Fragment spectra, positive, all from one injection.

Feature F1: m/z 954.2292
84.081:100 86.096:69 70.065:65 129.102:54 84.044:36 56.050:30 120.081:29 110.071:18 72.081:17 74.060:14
Fragments with one fitting formula: 129.102 C6H13N2O+, 120.081 C8H10N+, 110.071 C5H8N3+, 86.096 C5H12N+, 84.081 C5H10N+, 84.044 C4H6NO+, 74.060 C3H8NO+, 72.081 C4H10N+, 70.065 C4H8N+, 56.050 C3H6N+. No formula scored well. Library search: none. RT 5.6 min.

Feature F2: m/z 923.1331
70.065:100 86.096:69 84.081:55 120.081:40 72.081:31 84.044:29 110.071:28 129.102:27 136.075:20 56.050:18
Fragments with one fitting formula: 136.075 C8H10NO+, 129.102 C6H13N2O+, 120.081 C8H10N+, 110.071 C5H8N3+, 86.096 C5H12N+, 84.081 C5H10N+, 84.044 C4H6NO+, 72.081 C4H10N+, 70.065 C4H8N+, 56.050 C3H6N+. No formula scored well. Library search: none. RT 5.4 min.

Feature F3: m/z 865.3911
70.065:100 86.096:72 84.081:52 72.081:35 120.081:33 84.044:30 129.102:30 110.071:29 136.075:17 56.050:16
Fragments with one fitting formula: 136.075 C8H10NO+, 129.102 C6H13N2O+, 120.081 C8H10N+, 110.071 C5H8N3+, 86.096 C5H12N+, 84.081 C5H10N+, 84.044 C4H6NO+, 72.081 C4H10N+, 70.065 C4H8N+, 56.050 C3H6N+. No formula scored well. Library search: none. RT 5.3 min.

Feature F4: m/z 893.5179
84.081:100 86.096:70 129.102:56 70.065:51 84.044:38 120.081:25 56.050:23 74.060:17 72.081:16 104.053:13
Fragments with one fitting formula: 129.102 C6H13N2O+, 120.081 C8H10N+, 86.096 C5H12N+, 84.081 C5H10N+, 84.044 C4H6NO+, 74.060 C3H8NO+, 72.081 C4H10N+, 70.065 C4H8N+, 56.050 C3H6N+. No formula scored well. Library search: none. RT 5.7 min.

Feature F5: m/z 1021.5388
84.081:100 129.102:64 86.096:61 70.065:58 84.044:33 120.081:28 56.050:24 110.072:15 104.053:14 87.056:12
Fragments with one fitting formula: 129.102 C6H13N2O+, 120.081 C8H10N+, 87.056 C3H7N2O+, 86.096 C5H12N+, 84.081 C5H10N+, 84.044 C4H6NO+, 70.065 C4H8N+, 56.050 C3H6N+. No formula scored well. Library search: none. RT 6.1 min.

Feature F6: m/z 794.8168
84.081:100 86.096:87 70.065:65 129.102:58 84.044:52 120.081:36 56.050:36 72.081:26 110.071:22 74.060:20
Fragments with one fitting formula: 129.102 C6H13N2O+, 120.081 C8H10N+, 110.071 C5H8N3+, 86.096 C5H12N+, 84.081 C5H10N+, 84.044 C4H6NO+, 74.060 C3H8NO+, 72.081 C4H10N+, 70.065 C4H8N+, 56.050 C3H6N+. No formula scored well. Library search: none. RT 5.4 min.

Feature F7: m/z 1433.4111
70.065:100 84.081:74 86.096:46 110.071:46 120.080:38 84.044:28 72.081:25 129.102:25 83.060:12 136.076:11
Fragments with one fitting formula: 136.076 C8H10NO+, 129.102 C6H13N2O+, 120.080 C8H10N+, 110.071 C5H8N3+, 86.096 C5H12N+, 84.081 C5H10N+, 84.044 C4H6NO+, 83.060 C4H7N2+, 72.081 C4H10N+, 70.065 C4H8N+. No formula scored well. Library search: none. RT 5.4 min.

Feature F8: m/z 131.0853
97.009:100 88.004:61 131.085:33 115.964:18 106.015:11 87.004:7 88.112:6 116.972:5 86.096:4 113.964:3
Tentative composition C10H11+. Possibly formed in the source. Much of the strong signal is not assigned to this ion. RT 6.2 min.

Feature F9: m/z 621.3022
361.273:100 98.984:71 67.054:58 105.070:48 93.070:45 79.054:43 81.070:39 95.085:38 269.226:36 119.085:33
A weak lead: LPI 20:4, C29H49O12P, [M+H]+. RT 8.1 min.
Annotated peaks: 67.054: C5H7+; 79.054: C6H7+; 81.070: C6H9+; 93.070: C7H9+; 95.085: C7H11+; 98.984: H4O4P+; 105.070: C8H9+; 119.085: C9H11+; 269.226: C20H29+; 361.273: C23H37O3+

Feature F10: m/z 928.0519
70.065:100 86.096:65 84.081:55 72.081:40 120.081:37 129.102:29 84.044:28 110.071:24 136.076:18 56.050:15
Fragments with one fitting formula: 136.076 C8H10NO+, 129.102 C6H13N2O+, 120.081 C8H10N+, 110.071 C5H8N3+, 86.096 C5H12N+, 84.081 C5H10N+, 84.044 C4H6NO+, 72.081 C4H10N+, 70.065 C4H8N+, 56.050 C3H6N+. No formula scored well. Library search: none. RT 5.4 min.

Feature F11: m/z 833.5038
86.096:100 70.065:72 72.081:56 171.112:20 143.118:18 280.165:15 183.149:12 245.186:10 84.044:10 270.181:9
Fragments with one fitting formula: 171.112 C8H15N2O2+, 143.118 C7H15N2O+, 86.096 C5H12N+, 84.044 C4H6NO+, 72.081 C4H10N+, 70.065 C4H8N+. No formula scored well. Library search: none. RT 5.3 min.

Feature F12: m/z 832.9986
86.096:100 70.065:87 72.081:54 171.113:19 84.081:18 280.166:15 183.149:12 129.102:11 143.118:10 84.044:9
Fragments with one fitting formula: 171.113 C8H15N2O2+, 143.118 C7H15N2O+, 129.102 C6H13N2O+, 86.096 C5H12N+, 84.081 C5H10N+, 84.044 C4H6NO+, 72.081 C4H10N+, 70.065 C4H8N+. No formula scored well. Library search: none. RT 5.4 min.

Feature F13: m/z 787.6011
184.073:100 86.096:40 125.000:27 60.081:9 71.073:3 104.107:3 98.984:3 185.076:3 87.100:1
Tentative composition C44H85NO8P+. Class: Glycerophospholipids. What was isolated is the M+1 isotope of that ion. RT 9.0 min.

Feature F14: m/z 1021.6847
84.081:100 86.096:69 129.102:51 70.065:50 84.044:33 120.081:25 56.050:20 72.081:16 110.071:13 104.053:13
Fragments with one fitting formula: 129.102 C6H13N2O+, 120.081 C8H10N+, 110.071 C5H8N3+, 86.096 C5H12N+, 84.081 C5H10N+, 84.044 C4H6NO+, 72.081 C4H10N+, 70.065 C4H8N+, 56.050 C3H6N+. No formula scored well. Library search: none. RT 6.2 min.

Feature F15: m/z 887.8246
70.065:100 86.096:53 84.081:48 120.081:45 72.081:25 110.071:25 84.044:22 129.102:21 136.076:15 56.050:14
Fragments with one fitting formula: 136.076 C8H10NO+, 120.081 C8H10N+, 110.071 C5H8N3+, 86.096 C5H12N+, 84.081 C5H10N+, 84.044 C4H6NO+, 72.081 C4H10N+, 70.065 C4H8N+, 56.050 C3H6N+. No formula scored well. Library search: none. RT 5.3 min.

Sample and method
Sample origin: Mus musculus
Mass spectrometer: Q Exactive
Extract: 70% methanol
Material: ileum
Title: BAAT knockout mouse metabolome
